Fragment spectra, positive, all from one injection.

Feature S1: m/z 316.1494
tall, >50%: 70.0673 116.0720 224.1038 [C10H14N3O3+ (C3H8O3 lost)] | medium, 10-50%: 86.0982 173.1290 [C8H17N2O2+] 179.0821 [C9H11N2O2+] 203.1050 [C11H13N3O+•] 206.0914 [C10H12N3O2+] 252.0989 [C11H14N3O4+ (C2H8O2 lost)] 270.1098 [C11H16N3O5+ (C2H6O lost)]
Interpretation: Ion C13H22N3O6+, likely [M+H]+ of C13H21N3O6; structure open. RT 2.2 min.

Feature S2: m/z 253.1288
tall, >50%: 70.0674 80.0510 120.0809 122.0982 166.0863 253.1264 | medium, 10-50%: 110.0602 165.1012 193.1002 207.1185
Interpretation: Low-mass fragments fit 120.0809 C8H10N+. Commonly read as 120.0809 (phenylalanine immonium), though other structures fit. No formula scored well. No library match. RT 2.2 min.

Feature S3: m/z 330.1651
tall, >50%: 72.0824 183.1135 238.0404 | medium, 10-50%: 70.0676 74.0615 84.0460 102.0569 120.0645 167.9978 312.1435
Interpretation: Composition C14H24N3O6+; not identified further. A better scan would help confirm this. RT 2.2 min.

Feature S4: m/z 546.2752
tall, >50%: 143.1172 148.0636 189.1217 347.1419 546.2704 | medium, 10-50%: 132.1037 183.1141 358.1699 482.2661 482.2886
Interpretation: No formula scored well. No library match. RT 2.2 min.

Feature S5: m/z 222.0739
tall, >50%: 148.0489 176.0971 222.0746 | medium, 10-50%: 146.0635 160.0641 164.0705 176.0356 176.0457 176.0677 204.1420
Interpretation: Ion formula probably C9H13NNaO4+. Another ion of the same compound would help confirm this. RT 2.2 min.

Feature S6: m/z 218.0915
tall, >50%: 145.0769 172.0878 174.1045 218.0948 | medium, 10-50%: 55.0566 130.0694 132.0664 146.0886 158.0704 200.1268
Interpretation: Mass differences fit CH2O2 to 172.0878, C2H4O2 to 158.0704. No formula scored well. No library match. RT 2.2 min.

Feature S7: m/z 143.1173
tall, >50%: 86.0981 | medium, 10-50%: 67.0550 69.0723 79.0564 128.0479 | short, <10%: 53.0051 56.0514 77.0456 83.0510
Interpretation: Ion formula probably C7H15N2O+. A better scan would help confirm this. Some main peaks are unassigned, so the spectrum may be mixed. RT 2.2 min.

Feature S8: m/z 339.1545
tall, >50%: 130.0856 [C6H12NO2+] | medium, 10-50%: 70.0664 84.0825 226.1178 | short, <10%: 56.0530 136.0738 191.0803 229.0519 293.1038 [C15H17O6+ (CH6N2 lost)] 321.1771
Interpretation: Ion C16H23N2O6+, likely [M+H]+ of C16H22N2O6; structure open. RT 2.2 min.

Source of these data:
Source given for the study: vinegar
MS platform: Agilent 5977B,  TripleTOF5600
Run details: material: commercial vinegar
Data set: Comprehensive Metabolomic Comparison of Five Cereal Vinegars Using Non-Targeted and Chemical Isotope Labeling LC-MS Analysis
